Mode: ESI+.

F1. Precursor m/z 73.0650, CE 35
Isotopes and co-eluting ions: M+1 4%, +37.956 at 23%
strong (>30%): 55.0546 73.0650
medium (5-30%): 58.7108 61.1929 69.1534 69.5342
Composition C4H9O+; not identified further. A better scan would help confirm this. Confidence 0.98. RT = 14 s.
Peaks:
m/z 55.0546 C4H7+ loss of H2O
m/z 73.0650 C4H9O+ precursor
Ranked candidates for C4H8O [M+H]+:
2-methylpropanal, CC(C)C=O, p=13%
Butanone, CCC(C)=O, p=13%
Butanal, CCCC=O, p=4%
none of these, p=70%

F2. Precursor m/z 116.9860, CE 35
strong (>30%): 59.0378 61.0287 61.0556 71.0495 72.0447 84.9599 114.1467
Reads as inorganic or metal-containing ion. A better scan would help confirm this. Confidence 0.78. The spectrum may be mixed. RT = 15 s

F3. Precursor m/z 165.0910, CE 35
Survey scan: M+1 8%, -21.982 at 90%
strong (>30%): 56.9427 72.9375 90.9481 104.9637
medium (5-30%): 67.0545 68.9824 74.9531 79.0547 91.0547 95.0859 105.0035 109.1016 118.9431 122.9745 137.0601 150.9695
Best ion formula, uncertain: C10H13O2+. Much of the strong signal is not assigned to this ion. RT = 15 s

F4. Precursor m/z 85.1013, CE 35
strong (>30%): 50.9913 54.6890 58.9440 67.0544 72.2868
Best ion formula, uncertain: C6H13+. Much of the strong signal is not assigned to this ion. The spectrum may be mixed. RT = 18 s

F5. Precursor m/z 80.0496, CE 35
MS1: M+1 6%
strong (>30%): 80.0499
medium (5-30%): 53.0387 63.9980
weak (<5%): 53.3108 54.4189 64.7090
Best ion formula, uncertain: C5H6N+. RT = 18 s

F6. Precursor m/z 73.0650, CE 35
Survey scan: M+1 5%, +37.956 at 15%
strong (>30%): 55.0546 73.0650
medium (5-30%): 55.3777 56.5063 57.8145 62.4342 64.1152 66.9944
Likely formula C4H8O ([M+H]+, ion C4H9O+). Likely class: Organooxygen compounds. A better scan would help confirm this. Confidence 0.90. RT = 19 s.
Peaks:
m/z 55.0546 C4H7+ loss of H2O
m/z 73.0650 C4H9O+ precursor
Ranked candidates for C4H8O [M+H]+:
2-methylpropanal, CC(C)C=O, p=23%
3-Buten-1-ol, C=CCCO, p=6%
Cyclobutanol, OC1CCC1, p=6%
Butanone, CCC(C)=O, p=5%
none of these, p=60%

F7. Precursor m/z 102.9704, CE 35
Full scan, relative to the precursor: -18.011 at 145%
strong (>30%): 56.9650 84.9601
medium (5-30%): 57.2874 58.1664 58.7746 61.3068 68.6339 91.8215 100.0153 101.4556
Reads as inorganic or metal-containing ion. A better scan would help confirm this. Confidence 0.78. RT = 20 s

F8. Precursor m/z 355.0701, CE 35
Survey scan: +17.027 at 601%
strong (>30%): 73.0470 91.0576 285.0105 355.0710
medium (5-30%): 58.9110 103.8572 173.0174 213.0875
Reads as siloxane background ion. Confidence 0.95. RT = 20 s

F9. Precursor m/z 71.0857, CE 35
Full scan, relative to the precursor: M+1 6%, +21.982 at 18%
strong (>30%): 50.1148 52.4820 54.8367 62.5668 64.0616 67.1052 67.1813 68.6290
Best ion formula, uncertain: C5H11+. May be an in-source fragment. Much of the strong signal is not assigned to this ion. RT = 20 s

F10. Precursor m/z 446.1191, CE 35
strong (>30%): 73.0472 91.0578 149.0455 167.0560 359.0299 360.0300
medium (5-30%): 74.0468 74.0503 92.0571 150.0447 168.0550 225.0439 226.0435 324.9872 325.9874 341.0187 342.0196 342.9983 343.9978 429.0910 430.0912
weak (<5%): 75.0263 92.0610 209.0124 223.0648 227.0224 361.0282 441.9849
Reads as siloxane background ion. Confidence 0.95. RT = 21 s

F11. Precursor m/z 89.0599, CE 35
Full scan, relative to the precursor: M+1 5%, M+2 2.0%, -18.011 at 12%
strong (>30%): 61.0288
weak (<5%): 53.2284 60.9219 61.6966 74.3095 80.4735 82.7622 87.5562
Composition C4H9O2+; not identified further. A better scan would help confirm this. Confidence 0.97. RT = 21 s.
Peaks:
m/z 61.0288 C2H5O2+ loss of C2H4
Ranked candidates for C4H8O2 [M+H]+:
Ethyl acetate, CCOC(C)=O, p=25%
none of these, p=75%

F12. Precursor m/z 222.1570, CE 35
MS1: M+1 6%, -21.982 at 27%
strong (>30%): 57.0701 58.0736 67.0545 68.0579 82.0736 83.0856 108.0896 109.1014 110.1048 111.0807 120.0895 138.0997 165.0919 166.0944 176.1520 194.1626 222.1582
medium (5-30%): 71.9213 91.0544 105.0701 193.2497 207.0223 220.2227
Composition C14H21O2+; not identified further. The selected precursor is its M+1 isotope peak. RT = 21 s

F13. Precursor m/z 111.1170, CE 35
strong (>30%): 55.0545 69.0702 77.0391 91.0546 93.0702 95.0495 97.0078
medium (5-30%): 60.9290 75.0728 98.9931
Composition C8H15+; not identified further. Much of the strong signal is not assigned to this ion. The spectrum may be mixed. RT = 22 s

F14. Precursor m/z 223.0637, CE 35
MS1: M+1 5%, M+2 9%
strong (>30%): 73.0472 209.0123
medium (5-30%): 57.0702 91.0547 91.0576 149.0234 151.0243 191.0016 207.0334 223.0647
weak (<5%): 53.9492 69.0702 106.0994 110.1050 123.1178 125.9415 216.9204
Reads as metal adduct ion. Confidence 0.55. RT = 23 s

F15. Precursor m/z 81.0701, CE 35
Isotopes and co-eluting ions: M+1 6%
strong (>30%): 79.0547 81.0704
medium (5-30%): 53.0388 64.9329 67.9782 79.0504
Best ion formula, uncertain: C6H9+. RT = 23 s

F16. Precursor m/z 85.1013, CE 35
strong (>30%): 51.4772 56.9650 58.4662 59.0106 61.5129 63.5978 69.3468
Composition C6H13+; not identified further. A better scan would help confirm this. Much of the strong signal is not assigned to this ion. The spectrum may be mixed. RT = 23 s

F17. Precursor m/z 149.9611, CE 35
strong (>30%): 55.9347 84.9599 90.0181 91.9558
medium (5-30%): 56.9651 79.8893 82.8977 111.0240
Reads as inorganic or metal-containing ion. Confidence 0.80. RT = 24 s

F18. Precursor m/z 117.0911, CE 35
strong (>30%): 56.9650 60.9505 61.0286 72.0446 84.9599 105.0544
Likely formula C6H12O2 ([M+H]+, ion C6H13O2+). Much of the strong signal is not assigned to this ion. The spectrum may be mixed. RT = 24 s

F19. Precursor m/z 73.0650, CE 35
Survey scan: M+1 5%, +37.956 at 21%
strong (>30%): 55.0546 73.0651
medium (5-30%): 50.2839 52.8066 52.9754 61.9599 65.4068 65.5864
Composition C4H9O+; not identified further. Confidence 1.00. RT = 25 s.
Peaks:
m/z 55.0546 C4H7+ loss of H2O
m/z 73.0651 C4H9O+ precursor
Ranked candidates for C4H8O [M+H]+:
2-methylpropanal, CC(C)C=O, p=37%
Butanone, CCC(C)=O, p=11%
Butanal, CCCC=O, p=8%
none of these, p=44%

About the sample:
Source: Vibrio cholerae
Acquired on: Thermo Fusion Orbitrap
Run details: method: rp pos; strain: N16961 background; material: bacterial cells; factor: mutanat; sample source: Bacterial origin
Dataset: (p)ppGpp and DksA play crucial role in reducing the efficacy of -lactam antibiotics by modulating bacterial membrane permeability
